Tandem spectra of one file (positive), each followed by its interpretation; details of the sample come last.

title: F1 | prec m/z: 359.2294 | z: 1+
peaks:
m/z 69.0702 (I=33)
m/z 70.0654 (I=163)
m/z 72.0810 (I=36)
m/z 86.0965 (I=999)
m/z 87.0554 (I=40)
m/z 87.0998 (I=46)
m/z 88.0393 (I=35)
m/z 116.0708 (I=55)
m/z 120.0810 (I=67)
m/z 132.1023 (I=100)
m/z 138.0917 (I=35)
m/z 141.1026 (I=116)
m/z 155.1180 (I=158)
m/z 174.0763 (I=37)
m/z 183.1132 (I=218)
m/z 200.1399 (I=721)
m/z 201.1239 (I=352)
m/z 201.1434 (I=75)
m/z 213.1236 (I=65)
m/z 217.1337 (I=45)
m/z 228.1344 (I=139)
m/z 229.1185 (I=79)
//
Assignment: [M+H]+ of C16H30N4O5; a weak lead is Asn-Leu-Ile, CCC(C)C(NC(=O)C(CC(C)C)NC(=O)C(N)CC(N)=O)C(=O)O or something close to it. Confidence 0.52. Observed at 2.5 min.
Peaks: 229.1185 C10H17N2O4+ loss of C6H14N2O | 228.1344 C10H18N3O3+ loss of C6H13NO2 | 217.1337 C13H17N2O+ loss of C3H14N2O4 | 213.1236 C10H17N2O3+ loss of C6H14N2O2 | 201.1239 C9H17N2O3+ loss of C7H14N2O2 | 200.1399 C9H18N3O2+ loss of C7H13NO3 | 183.1132 C9H15N2O2+ loss of C7H16N2O3 | 155.1180 C8H15N2O+ | 141.1026 C7H13N2O+ | 132.1023 C6H14NO2+ | 120.0810 C8H10N+ | 116.0708 C5H10NO2+ | 86.0965 C5H12N+ | 70.0654 C4H8N+

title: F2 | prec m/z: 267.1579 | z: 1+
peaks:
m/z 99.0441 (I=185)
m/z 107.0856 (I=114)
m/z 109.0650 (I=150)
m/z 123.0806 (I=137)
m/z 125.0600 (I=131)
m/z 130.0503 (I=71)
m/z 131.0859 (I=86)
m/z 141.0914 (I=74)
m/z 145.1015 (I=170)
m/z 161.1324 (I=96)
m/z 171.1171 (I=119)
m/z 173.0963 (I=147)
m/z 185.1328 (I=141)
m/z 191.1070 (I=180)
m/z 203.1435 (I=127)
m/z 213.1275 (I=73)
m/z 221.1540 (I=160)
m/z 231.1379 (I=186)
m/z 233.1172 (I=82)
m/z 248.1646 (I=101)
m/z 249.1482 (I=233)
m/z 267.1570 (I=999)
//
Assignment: Precursor loses H2O to 249.1482, 2 H2O to 231.1379, 3 H2O to 213.1275. Low-mass fragments fit 161.1324 C12H17+, 145.1015 C11H13+, 141.0914 C8H13O2+, 131.0859 C10H11+, 125.0600 C7H9O2+, 123.0806 C8H11O+, 109.0650 C7H9O+, 107.0856 C8H11+, 99.0441 C5H7O2+. Observed at 2.5 min.

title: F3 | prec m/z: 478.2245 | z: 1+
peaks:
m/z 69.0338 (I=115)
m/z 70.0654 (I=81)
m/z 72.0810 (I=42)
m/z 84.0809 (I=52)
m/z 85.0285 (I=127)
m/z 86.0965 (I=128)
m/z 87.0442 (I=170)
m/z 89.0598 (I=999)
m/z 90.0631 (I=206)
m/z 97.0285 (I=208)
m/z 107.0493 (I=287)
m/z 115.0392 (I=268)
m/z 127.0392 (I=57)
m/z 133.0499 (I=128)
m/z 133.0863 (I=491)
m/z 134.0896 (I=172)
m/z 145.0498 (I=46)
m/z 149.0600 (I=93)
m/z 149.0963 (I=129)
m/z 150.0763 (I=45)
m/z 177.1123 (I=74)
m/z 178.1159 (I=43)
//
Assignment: Low-mass fragments fit 149.0963 C10H13O+, 133.0863 C6H13O3+, 133.0499 C5H9O4+, 127.0392 C6H7O3+, 115.0392 C5H7O3+, 107.0493 C7H7O+, 97.0285 C5H5O2+, 89.0598 C4H9O2+, 87.0442 C4H7O2+, 86.0965 C5H12N+, 85.0285 C4H5O2+, 84.0809 C5H10N+, 70.0654 C4H8N+, 69.0338 C4H5O+. Often a marker: 133.0863 (polyethylene glycol unit), 89.0598 (polyethylene glycol unit); isomers are possible. Observed at 2.5 min.

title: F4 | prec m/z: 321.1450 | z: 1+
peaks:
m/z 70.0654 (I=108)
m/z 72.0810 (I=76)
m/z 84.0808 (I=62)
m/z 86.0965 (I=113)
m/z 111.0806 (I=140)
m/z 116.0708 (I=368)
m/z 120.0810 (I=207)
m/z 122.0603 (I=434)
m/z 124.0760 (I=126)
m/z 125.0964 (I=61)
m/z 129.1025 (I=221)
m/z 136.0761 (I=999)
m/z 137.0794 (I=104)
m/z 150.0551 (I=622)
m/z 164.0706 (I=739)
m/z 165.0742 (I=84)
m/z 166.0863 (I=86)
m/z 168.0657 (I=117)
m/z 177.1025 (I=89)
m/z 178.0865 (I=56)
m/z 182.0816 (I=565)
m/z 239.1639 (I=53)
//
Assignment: Candidate ion formulas, none certain: C16H21N2O5+ (score 0.51, explains 93%). Top candidate: [M+H]+ of C16H20N2O5. Under C16H21N2O5+: main product ions: 182.0816 C9H12NO3+, 178.0865 C10H12NO2+, 177.1025 C10H13N2O+, 168.0657 C8H10NO3+, 166.0863 C9H12NO2+, 164.0706 C9H10NO2+, 150.0551 C8H8NO2+, 136.0761 C8H10NO+, 129.1025 C6H13N2O+, 125.0964 C8H13O+, 124.0760 C7H10NO+, 122.0603 C7H8NO+, 120.0810 C8H10N+, 116.0708 C5H10NO2+, 111.0806 C7H11O+, 86.0965 C5H12N+, 84.0808 C5H10N+, 72.0810 C4H10N+, 70.0654 C4H8N+. Observed at 2.5 min.

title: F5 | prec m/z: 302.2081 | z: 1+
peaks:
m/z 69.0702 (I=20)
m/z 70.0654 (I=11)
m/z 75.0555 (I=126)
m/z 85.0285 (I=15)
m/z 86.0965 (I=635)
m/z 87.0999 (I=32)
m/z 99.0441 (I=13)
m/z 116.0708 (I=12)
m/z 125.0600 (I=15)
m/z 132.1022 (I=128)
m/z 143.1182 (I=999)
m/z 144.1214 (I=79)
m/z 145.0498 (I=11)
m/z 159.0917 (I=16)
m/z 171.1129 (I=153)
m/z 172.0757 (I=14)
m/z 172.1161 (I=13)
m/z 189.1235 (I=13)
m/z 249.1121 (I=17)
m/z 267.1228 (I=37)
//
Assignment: [M+H]+ of C14H27N3O4; a weak lead is Gly-Leu-Ile, CCC(C)C(NC(=O)C(CC(C)C)NC(=O)CN)C(=O)O or something close to it. Confidence 0.50. Observed at 2.6 min.
Peaks: 171.1129 C8H15N2O2+ loss of C6H13NO2 | 143.1182 C7H15N2O+ loss of C7H13NO3 | 132.1022 C6H14NO2+ loss of C8H14N2O2 | 86.0965 C5H12N+ | 75.0555 C2H7N2O+
Possible structures for C14H27N3O4 [M+H]+ (probability): Gly-Ile-Ile, CCC(C)C(NC(=O)C(NC(=O)CN)C(C)CC)C(=O)O, p=17% | Gly-Leu-Ile, CCC(C)C(NC(=O)C(CC(C)C)NC(=O)CN)C(=O)O, p=5% | Gly-Ile-Leu, CCC(C)C(NC(=O)CN)C(=O)NC(CC(C)C)C(=O)O, p=4% | something else, p=74%

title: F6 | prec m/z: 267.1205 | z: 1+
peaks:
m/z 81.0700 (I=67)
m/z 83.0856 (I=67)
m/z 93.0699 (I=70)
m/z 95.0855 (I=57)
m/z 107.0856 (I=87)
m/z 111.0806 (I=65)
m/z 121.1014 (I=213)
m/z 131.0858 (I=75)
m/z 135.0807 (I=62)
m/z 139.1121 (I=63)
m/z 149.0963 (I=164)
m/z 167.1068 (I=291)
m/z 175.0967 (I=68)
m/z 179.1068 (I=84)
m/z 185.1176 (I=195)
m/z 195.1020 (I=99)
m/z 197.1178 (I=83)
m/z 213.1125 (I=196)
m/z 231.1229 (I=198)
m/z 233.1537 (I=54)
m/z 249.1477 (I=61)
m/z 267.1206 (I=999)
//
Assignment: Ion C12H20NaO5+, likely [M+Na]+ of C12H20O5; structure open. Confidence 0.78. Observed at 2.6 min.
Peaks: 267.1206 C12H20NaO5+ (precursor) | 231.1229 C11H19O5+ loss of CHNa | 213.1125 C11H17O4+ loss of CH3NaO | 197.1178 C11H17O3+ loss of CH3NaO2 | 195.1020 C11H15O3+ loss of CH5NaO2 | 185.1176 C10H17O3+ loss of C2H3NaO2 | 179.1068 C11H15O2+ loss of CH5NaO3 | 175.0967 C8H15O4+ loss of C4H5NaO | 167.1068 C10H15O2+ loss of C2H5NaO3 | 149.0963 C10H13O+ loss of C2H7NaO4 | 139.1121 C9H15O+ loss of C3H5NaO4 | 135.0807 C9H11O+ loss of C3H9NaO4 | 131.0858 C10H11+ loss of C2H9NaO5 | 121.1014 C9H13+ loss of C3H7NaO5 | 111.0806 C7H11O+ loss of C5H9NaO4 | 107.0856 C8H11+ loss of C4H9NaO5 | 95.0855 C7H11+ loss of C5H9NaO5 | 93.0699 C7H9+ loss of C5H11NaO5 | 83.0856 C6H11+ loss of C6H9NaO5 | 81.0700 C6H9+ loss of C6H11NaO5

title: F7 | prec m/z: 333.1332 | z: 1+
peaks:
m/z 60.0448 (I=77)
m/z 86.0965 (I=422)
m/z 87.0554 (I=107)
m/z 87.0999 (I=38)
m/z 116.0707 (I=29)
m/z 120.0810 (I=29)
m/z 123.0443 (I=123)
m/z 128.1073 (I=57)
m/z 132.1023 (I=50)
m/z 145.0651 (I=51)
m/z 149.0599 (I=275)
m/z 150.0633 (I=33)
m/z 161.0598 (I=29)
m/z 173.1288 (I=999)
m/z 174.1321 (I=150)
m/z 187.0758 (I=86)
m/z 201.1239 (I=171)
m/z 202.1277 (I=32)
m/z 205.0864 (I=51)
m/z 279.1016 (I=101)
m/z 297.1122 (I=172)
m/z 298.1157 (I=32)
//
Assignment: Precursor loses 2 H2O to 297.1122, 3 H2O to 279.1016. Low-mass fragments fit 173.1288 C8H17N2O2+, 128.1073 C7H14NO+, 123.0443 C7H7O2+, 87.0554 C3H7N2O+, 86.0965 C5H12N+, 60.0448 C2H6NO+. Often a marker: 86.0965 (leucine or isoleucine immonium); isomers are possible. Observed at 2.6 min.

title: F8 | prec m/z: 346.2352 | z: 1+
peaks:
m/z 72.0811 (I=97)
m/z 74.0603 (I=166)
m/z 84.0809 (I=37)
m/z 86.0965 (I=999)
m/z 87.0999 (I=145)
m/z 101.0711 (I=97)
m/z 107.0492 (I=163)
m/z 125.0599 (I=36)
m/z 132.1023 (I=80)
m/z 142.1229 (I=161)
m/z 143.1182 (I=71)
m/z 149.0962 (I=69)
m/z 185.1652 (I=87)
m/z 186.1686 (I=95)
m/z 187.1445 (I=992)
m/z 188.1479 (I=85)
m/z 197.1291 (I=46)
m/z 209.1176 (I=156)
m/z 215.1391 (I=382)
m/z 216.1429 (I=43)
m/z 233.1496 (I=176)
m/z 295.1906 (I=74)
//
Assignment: [M+H]+ of C16H31N3O5; a weak lead is Thr-Leu-Ile, CCC(C)C(NC(=O)C(CC(C)C)NC(=O)C(N)C(C)O)C(=O)O or something close to it. Class: Polypeptides. Confidence 0.52. Observed at 2.6 min.
Peaks: 233.1496 C10H21N2O4+ loss of C6H11NO | 215.1391 C10H19N2O3+ loss of C6H13NO2 | 197.1291 C10H17N2O2+ loss of C6H15NO3 | 187.1445 C9H19N2O2+ loss of C7H13NO3 | 185.1652 C10H21N2O+ loss of C6H11NO4 | 149.0962 C10H13O+ loss of C6H19N3O4 | 143.1182 C7H15N2O+ | 142.1229 C8H16NO+ | 132.1023 C6H14NO2+ | 107.0492 C7H7O+ | 101.0711 C4H9N2O+ | 86.0965 C5H12N+ | 74.0603 C3H8NO+ | 72.0811 C4H10N+
Possible structures for C16H31N3O5 [M+H]+ (probability): Thr-Ile-Ile, CCC(C)C(NC(=O)C(NC(=O)C(N)C(C)O)C(C)CC)C(=O)O, p=13% | Thr-Ile-Leu, CCC(C)C(NC(=O)C(N)C(C)O)C(=O)NC(CC(C)C)C(=O)O, p=7% | Thr-Leu-Ile, CCC(C)C(NC(=O)C(CC(C)C)NC(=O)C(N)C(C)O)C(=O)O, p=5% | something else, p=75%

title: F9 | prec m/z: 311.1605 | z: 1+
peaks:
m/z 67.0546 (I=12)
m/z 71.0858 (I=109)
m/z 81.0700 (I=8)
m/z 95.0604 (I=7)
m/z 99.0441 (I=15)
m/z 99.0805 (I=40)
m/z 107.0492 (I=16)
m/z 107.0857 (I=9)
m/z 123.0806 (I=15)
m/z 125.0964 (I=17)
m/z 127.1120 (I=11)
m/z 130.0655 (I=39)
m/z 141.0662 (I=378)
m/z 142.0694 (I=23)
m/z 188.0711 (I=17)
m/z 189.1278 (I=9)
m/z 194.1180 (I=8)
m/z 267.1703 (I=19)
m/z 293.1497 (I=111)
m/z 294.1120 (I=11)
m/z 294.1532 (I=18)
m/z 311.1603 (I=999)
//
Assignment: Best ion formula, uncertain: C15H23N2O5+. This spectrum alone may not be enough to confirm it. Confidence 0.71. Observed at 2.6 min.
Peaks: 311.1603 C15H23N2O5+ (precursor) | 293.1497 C15H21N2O4+ loss of H2O | 267.1703 C14H23N2O3+ loss of CO2 | 141.0662 C6H9N2O2+ loss of C9H14O3 | 130.0655 C9H8N+ loss of C6H15NO5 | 125.0964 C8H13O+ loss of C7H10N2O4 | 123.0806 C8H11O+ loss of C7H12N2O4 | 107.0492 C7H7O+ | 99.0805 C6H11O+ | 99.0441 C5H7O2+ | 71.0858 C5H11+

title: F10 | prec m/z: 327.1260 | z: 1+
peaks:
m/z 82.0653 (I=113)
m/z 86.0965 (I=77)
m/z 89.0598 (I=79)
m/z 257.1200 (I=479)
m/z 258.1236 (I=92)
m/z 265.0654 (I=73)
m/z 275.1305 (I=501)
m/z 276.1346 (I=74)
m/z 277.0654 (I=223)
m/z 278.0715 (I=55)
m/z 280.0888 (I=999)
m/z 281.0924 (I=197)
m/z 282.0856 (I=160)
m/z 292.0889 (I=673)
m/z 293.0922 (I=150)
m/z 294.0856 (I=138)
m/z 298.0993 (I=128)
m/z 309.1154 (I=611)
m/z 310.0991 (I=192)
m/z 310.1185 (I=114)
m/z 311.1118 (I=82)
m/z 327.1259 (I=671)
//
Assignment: [M+H]+ of C19H19ClN2O; a weak lead is OC1Cc2cccnc2C(=C2CCNCC2)c2ccc(Cl)cc21 or something close to it. Class: Benzazepines. Confidence 0.51. Observed at 2.6 min.
Peaks: 327.1259 C19H20ClN2O+ (precursor) | 310.0991 C19H17ClNO+ loss of NH3 | 309.1154 C19H18ClN2+ loss of H2O | 298.0993 C18H17ClNO+ loss of CH3N | 292.0889 C19H15ClN+ loss of H2O + NH3 | 280.0888 C18H15ClN+ loss of CH5NO | 277.0654 C18H12ClN+• | 257.1200 C19H15N+• | 86.0965 C5H12N+ | 82.0653 C5H8N+
Possible structures for C19H19ClN2O [M+H]+ (probability): OC1Cc2cccnc2C(=C2CCNCC2)c2ccc(Cl)cc21, p=11% | OC1Cc2cc(Cl)ccc2C(=C2CCNCC2)c2ncccc21, p=9% | [O-][n+]1cccc2c1C(=C1CCNCC1)c1ccc(Cl)cc1CC2, p=4% | OC1(C2CCNCC2)c2ccc(Cl)cc2C=Cc2cccnc21, p=3% | something else, p=73%

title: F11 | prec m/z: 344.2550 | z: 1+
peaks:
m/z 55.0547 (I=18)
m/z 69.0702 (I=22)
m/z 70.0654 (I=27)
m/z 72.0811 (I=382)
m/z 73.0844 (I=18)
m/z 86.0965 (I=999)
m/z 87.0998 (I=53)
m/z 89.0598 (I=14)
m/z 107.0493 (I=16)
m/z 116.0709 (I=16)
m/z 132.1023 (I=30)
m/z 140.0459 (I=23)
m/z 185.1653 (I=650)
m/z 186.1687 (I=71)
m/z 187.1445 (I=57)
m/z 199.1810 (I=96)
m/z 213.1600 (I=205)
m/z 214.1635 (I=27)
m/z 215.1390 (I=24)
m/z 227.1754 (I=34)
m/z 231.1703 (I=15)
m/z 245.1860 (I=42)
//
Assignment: [M+H]+ of C17H33N3O4; a weak lead is Val-Leu-Ile, CCC(C)C(NC(=O)C(CC(C)C)NC(=O)C(N)C(C)C)C(=O)O or something close to it. Class: Polypeptides. Confidence 0.52. Observed at 2.6 min.
Peaks: 245.1860 C12H25N2O3+ loss of C5H9NO | 213.1600 C11H21N2O2+ loss of C6H13NO2 | 199.1810 C11H23N2O+ loss of C6H11NO3 | 187.1445 C9H19N2O2+ loss of C8H15NO2 | 185.1653 C10H21N2O+ loss of C7H13NO3 | 86.0965 C5H12N+ | 72.0811 C4H10N+
Possible structures for C17H33N3O4 [M+H]+ (probability): Val-Ile-Ile, CCC(C)C(NC(=O)C(NC(=O)C(N)C(C)C)C(C)CC)C(=O)O, p=6% | Val-Ile-Leu, CCC(C)C(NC(=O)C(N)C(C)C)C(=O)NC(CC(C)C)C(=O)O, p=4% | Val-Leu-Ile, CCC(C)C(NC(=O)C(CC(C)C)NC(=O)C(N)C(C)C)C(=O)O, p=3% | something else, p=87%

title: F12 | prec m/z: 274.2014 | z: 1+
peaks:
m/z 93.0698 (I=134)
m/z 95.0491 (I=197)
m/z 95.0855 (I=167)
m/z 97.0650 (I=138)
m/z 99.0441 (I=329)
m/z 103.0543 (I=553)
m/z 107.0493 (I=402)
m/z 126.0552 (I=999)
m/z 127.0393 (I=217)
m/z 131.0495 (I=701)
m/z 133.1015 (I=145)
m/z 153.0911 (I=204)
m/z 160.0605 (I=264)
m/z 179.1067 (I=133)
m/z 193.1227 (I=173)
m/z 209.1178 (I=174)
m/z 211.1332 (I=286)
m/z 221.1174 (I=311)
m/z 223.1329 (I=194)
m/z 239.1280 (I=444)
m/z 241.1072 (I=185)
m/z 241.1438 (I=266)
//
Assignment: Best ion formula, uncertain: C14H28NO4+. Confidence 0.63. Observed at 2.6 min.
Peaks: 211.1332 C12H19O3+ loss of C2H9NO | 193.1227 C12H17O2+ loss of C2H11NO2 | 179.1067 C11H15O2+ loss of C3H13NO2 | 160.0605 C6H10NO4+ loss of C8H18 | 133.1015 C10H13+ loss of C4H15NO4 | 131.0495 C9H7O+ loss of C5H21NO3 | 127.0393 C6H7O3+ loss of C8H21NO | 107.0493 C7H7O+ loss of C7H21NO3 | 103.0543 C8H7+ loss of C6H21NO4 | 99.0441 C5H7O2+ loss of C9H21NO2 | 97.0650 C6H9O+ loss of C8H19NO3 | 95.0855 C7H11+ loss of C7H17NO4 | 95.0491 C6H7O+ loss of C8H21NO3 | 93.0698 C7H9+ loss of C7H19NO4

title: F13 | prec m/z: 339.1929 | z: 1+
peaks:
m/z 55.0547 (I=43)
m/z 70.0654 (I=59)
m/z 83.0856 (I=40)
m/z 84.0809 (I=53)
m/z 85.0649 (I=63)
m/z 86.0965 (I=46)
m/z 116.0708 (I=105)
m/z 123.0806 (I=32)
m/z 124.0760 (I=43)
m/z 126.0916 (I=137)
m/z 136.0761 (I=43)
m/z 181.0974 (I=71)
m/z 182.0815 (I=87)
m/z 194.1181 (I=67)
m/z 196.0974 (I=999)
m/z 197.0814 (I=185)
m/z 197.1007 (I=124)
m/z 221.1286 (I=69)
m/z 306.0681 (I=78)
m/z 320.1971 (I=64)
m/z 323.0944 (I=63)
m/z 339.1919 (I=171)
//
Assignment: Best ion formula, uncertain: C17H27N2O5+. This scan alone may not settle the call. Confidence 0.56. Observed at 2.6 min.
Peaks: 339.1919 C17H27N2O5+ (precursor) | 221.1286 C12H17N2O2+ loss of C5H10O3 | 197.0814 C10H13O4+ loss of C7H14N2O | 196.0974 C10H14NO3+ loss of C7H13NO2 | 194.1181 C11H16NO2+ loss of C6H11NO3 | 182.0815 C9H12NO3+ loss of C8H15NO2 | 181.0974 C9H13N2O2+ loss of C8H14O3 | 136.0761 C8H10NO+ | 126.0916 C7H12NO+ | 124.0760 C7H10NO+ | 116.0708 C5H10NO2+ | 86.0965 C5H12N+ | 85.0649 C5H9O+ | 84.0809 C5H10N+ | 70.0654 C4H8N+ | 55.0547 C4H7+

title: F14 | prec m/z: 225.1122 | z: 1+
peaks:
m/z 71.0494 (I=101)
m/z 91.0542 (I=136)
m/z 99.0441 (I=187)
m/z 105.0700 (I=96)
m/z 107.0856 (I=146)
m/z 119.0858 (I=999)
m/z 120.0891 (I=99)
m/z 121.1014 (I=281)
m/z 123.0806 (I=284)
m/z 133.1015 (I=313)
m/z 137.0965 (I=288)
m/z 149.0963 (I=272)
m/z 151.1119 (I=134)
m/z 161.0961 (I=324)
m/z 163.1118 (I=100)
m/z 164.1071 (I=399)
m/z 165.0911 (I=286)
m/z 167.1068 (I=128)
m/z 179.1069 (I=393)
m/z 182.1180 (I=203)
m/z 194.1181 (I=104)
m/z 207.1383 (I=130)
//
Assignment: Ion C12H17O4+, likely [M+H]+ of C12H16O4; structure open. Confidence 0.88. Observed at 2.6 min.
Peaks: 179.1069 C11H15O2+ loss of CH2O2 | 167.1068 C10H15O2+ loss of C2H2O2 | 165.0911 C10H13O2+ loss of C2H4O2 | 163.1118 C11H15O+ loss of CH2O3 | 161.0961 C11H13O+ loss of CH2O2 + H2O | 151.1119 C10H15O+ loss of C2H2O3 | 149.0963 C10H13O+ loss of C2H4O3 | 137.0965 C9H13O+ loss of C3H4O3 | 133.1015 C10H13+ loss of C2H4O4 | 123.0806 C8H11O+ loss of C4H6O3 | 121.1014 C9H13+ loss of C3H4O4 | 119.0858 C9H11+ loss of C3H6O4 | 107.0856 C8H11+ loss of C4H6O4 | 105.0700 C8H9+ loss of C4H8O4 | 99.0441 C5H7O2+ loss of C7H10O2 | 91.0542 C7H7+ loss of C5H10O4 | 71.0494 C4H7O+ loss of C8H10O3

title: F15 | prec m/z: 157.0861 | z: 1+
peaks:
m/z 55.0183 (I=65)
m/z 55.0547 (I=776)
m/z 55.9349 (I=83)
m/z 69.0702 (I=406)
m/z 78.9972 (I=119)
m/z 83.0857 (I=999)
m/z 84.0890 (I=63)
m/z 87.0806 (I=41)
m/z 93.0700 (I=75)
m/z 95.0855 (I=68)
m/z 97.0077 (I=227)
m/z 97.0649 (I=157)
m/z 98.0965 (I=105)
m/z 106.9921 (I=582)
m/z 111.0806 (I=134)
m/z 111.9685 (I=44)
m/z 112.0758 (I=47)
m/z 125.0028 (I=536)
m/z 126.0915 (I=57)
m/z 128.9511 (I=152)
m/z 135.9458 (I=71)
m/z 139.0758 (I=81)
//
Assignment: Ion C8H13O3+, likely [M+H]+ of C8H12O3; structure open. Confidence 0.76. Observed at 2.7 min.
Peaks: 139.0758 C8H11O2+ loss of H2O | 111.0806 C7H11O+ loss of CH2O2 | 97.0649 C6H9O+ loss of C2H4O2 | 95.0855 C7H11+ loss of CH2O3 | 93.0700 C7H9+ loss of CH2O2 + H2O | 87.0806 C5H11O+ loss of C3H2O2 | 83.0857 C6H11+ loss of C2H2O3 | 69.0702 C5H9+ loss of C3H4O3 | 55.0547 C4H7+ loss of C4H6O3 | 55.0183 C3H3O+ loss of C5H10O2
Possible structures (probability): Suberic acid, O=C(O)CCCCCCC(=O)O as [M+H-H2O]+, p=19% | 4,4-dimethyloxepane-2,7-dione, CC1(C)CCC(=O)OC(=O)C1 as [M+H]+, p=6% | 3-ethyl-3-methyloxane-2,6-dione, CCC1(C)CCC(=O)OC1=O as [M+H]+, p=5% | 3,3-dimethyloxepane-2,7-dione, CC1(C)CCCC(=O)OC1=O as [M+H]+, p=4% | oxonane-2,9-dione, O=C1CCCCCCC(=O)O1 as [M+H]+, p=4% | something else, p=62%

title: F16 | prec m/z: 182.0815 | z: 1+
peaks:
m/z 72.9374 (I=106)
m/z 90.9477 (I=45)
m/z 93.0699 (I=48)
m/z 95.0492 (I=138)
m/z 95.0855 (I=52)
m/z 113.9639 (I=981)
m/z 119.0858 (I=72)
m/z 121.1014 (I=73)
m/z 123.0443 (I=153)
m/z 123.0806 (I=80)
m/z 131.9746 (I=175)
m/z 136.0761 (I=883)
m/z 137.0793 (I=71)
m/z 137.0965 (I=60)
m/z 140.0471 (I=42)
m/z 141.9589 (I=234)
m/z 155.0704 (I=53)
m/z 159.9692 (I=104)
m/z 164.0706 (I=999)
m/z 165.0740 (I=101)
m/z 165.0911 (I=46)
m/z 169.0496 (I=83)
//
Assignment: Ion C9H12NO3+, likely [M+H]+ of C9H11NO3; structure open. Confidence 0.89. Observed at 2.7 min.
Peaks: 164.0706 C9H10NO2+ loss of H2O | 155.0704 C8H11O3+ loss of HCN | 136.0761 C8H10NO+ loss of CH2O2 | 123.0806 C8H11O+ loss of CHNO2 | 123.0443 C7H7O2+ loss of C2H5NO | 95.0855 C7H11+ loss of C2HNO3 | 95.0492 C6H7O+ loss of C3H5NO2 | 93.0699 C7H9+ loss of C2H3NO3

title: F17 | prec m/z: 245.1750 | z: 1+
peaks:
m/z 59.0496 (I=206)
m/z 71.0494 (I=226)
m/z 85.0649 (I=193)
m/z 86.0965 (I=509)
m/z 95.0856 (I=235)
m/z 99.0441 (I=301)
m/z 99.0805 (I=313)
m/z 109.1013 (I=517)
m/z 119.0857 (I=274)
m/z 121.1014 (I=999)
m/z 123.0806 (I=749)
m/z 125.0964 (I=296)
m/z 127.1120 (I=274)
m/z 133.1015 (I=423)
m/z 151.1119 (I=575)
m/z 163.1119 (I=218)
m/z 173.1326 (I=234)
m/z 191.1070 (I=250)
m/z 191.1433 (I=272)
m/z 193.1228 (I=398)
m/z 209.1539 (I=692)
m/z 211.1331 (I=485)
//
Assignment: Precursor loses 2 H2O to 209.1539, 3 H2O to 191.1433. Low-mass fragments fit 127.1120 C8H15O+, 125.0964 C8H13O+, 109.1013 C8H13+, 99.0805 C6H11O+, 99.0441 C5H7O2+, 95.0856 C7H11+, 86.0965 C5H12N+, 85.0649 C5H9O+, 71.0494 C4H7O+, 59.0496 C3H7O+. Often a marker: 86.0965 (leucine or isoleucine immonium); isomers are possible. Observed at 2.7 min.

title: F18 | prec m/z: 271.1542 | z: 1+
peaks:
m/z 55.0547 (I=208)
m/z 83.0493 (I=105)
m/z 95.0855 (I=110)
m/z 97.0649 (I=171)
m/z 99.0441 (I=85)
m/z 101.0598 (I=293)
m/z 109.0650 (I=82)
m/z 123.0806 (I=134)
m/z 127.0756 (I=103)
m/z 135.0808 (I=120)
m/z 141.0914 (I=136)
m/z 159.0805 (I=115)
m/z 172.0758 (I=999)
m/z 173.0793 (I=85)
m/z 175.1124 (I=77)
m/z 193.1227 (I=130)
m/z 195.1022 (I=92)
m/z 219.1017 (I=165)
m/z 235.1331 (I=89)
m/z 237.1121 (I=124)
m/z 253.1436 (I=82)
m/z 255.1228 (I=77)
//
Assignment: Best ion formula, uncertain: C14H23O5+. Confidence 0.83. Observed at 2.7 min.
Peaks: 255.1228 C13H19O5+ loss of CH4 | 253.1436 C14H21O4+ loss of H2O | 237.1121 C13H17O4+ loss of CH6O | 235.1331 C14H19O3+ loss of 2 H2O | 219.1017 C13H15O3+ loss of CH8O2 | 195.1022 C11H15O3+ loss of C3H8O2 | 193.1227 C12H17O2+ loss of C2H6O3 | 175.1124 C12H15O+ loss of C2H8O4 | 159.0805 C11H11O+ loss of C3H12O4 | 141.0914 C8H13O2+ loss of C6H10O3 | 135.0808 C9H11O+ loss of C5H12O4 | 127.0756 C7H11O2+ loss of C7H12O3 | 123.0806 C8H11O+ loss of C6H12O4 | 109.0650 C7H9O+ loss of C7H14O4 | 101.0598 C5H9O2+ loss of C9H14O3 | 99.0441 C5H7O2+ loss of C9H16O3 | 97.0649 C6H9O+ loss of C8H14O4 | 95.0855 C7H11+ loss of C7H12O5 | 83.0493 C5H7O+ loss of C9H16O4 | 55.0547 C4H7+

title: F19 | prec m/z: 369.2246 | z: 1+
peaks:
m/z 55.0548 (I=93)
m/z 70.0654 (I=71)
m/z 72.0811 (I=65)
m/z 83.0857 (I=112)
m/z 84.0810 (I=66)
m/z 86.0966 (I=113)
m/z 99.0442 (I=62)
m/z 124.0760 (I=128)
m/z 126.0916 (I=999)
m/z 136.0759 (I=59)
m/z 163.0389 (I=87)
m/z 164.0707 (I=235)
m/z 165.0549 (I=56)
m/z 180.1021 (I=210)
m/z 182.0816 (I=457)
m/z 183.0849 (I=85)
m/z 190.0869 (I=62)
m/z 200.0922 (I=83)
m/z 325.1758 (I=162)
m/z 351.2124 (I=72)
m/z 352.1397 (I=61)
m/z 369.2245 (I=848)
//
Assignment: Low-mass fragments fit 136.0759 C8H10NO+, 126.0916 C7H12NO+, 124.0760 C7H10NO+, 99.0442 C5H7O2+, 86.0966 C5H12N+, 84.0810 C5H10N+, 83.0857 C6H11+, 72.0811 C4H10N+, 70.0654 C4H8N+, 55.0548 C4H7+. Observed at 2.7 min.

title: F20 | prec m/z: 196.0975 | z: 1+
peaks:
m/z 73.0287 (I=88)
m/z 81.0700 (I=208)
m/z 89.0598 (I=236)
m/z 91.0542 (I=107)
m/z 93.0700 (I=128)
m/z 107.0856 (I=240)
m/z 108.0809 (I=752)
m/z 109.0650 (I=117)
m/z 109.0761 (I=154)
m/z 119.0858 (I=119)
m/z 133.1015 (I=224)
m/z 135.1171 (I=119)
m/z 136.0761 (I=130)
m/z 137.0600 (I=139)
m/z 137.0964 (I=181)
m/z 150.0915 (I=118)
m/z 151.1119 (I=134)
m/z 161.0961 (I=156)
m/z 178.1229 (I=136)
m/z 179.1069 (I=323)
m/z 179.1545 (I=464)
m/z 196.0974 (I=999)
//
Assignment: Ion C10H14NO3+, likely [M+H]+ of C10H13NO3; structure open. Confidence 0.83. Observed at 2.7 min.
Peaks: 196.0974 C10H14NO3+ (precursor) | 150.0915 C9H12NO+ loss of CH2O2 | 137.0964 C9H13O+ loss of CHNO2 | 137.0600 C8H9O2+ loss of C2H5NO | 136.0761 C8H10NO+ loss of C2H4O2 | 119.0858 C9H11+ loss of CH3NO3 | 109.0650 C7H9O+ loss of C3H5NO2 | 108.0809 C7H10N+ loss of C3H4O3 | 107.0856 C8H11+ loss of C2H3NO3 | 93.0700 C7H9+ loss of C3H5NO3 | 91.0542 C7H7+ loss of C3H7NO3 | 89.0598 C4H9O2+ loss of C6H5NO | 81.0700 C6H9+ loss of C4H5NO3 | 73.0287 C3H5O2+ loss of C7H9NO

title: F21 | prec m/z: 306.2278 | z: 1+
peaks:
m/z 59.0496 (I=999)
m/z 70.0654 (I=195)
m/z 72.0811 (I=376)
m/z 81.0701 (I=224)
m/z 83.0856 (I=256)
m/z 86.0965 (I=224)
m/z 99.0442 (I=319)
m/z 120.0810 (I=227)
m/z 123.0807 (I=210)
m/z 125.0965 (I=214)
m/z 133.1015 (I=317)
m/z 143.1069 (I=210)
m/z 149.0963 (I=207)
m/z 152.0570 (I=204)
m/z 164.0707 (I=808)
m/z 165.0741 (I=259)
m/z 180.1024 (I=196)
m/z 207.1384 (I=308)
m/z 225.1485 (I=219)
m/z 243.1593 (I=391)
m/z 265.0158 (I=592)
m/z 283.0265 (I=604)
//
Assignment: The ion is C15H32NO5+. This scan alone may not settle the call. Confidence 0.93. Observed at 2.7 min.
Peaks: 243.1593 C13H23O4+ loss of C2H9NO | 225.1485 C13H21O3+ loss of C2H11NO2 | 207.1384 C13H19O2+ loss of C2H13NO3 | 149.0963 C10H13O+ loss of C5H19NO4 | 143.1069 C8H15O2+ loss of C7H17NO3 | 133.1015 C10H13+ loss of C5H19NO5 | 125.0965 C8H13O+ loss of C7H19NO4 | 123.0807 C8H11O+ loss of C7H21NO4 | 99.0442 C5H7O2+ | 83.0856 C6H11+ | 81.0701 C6H9+ | 59.0496 C3H7O+

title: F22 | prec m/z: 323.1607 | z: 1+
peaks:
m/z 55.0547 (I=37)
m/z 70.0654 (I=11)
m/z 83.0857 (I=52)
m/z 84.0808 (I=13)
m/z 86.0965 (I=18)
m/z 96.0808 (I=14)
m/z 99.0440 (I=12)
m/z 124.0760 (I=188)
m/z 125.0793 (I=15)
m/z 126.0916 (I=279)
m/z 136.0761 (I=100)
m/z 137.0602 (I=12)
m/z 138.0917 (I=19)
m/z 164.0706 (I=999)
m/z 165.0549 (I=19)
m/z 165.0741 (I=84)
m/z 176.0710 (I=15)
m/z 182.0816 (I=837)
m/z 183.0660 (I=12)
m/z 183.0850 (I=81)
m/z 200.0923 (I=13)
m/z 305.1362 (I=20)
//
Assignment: Best ion formula, uncertain: C16H23N2O5+. Confidence 0.51. Observed at 2.7 min.
Peaks: 182.0816 C9H12NO3+ loss of C7H11NO2 | 164.0706 C9H10NO2+ loss of C7H13NO3 | 136.0761 C8H10NO+ loss of C8H13NO4 | 126.0916 C7H12NO+ loss of C9H11NO4 | 124.0760 C7H10NO+ loss of C9H13NO4 | 83.0857 C6H11+

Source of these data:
Organism: Homo sapiens
Mass spectrometer: Q Exactive
Study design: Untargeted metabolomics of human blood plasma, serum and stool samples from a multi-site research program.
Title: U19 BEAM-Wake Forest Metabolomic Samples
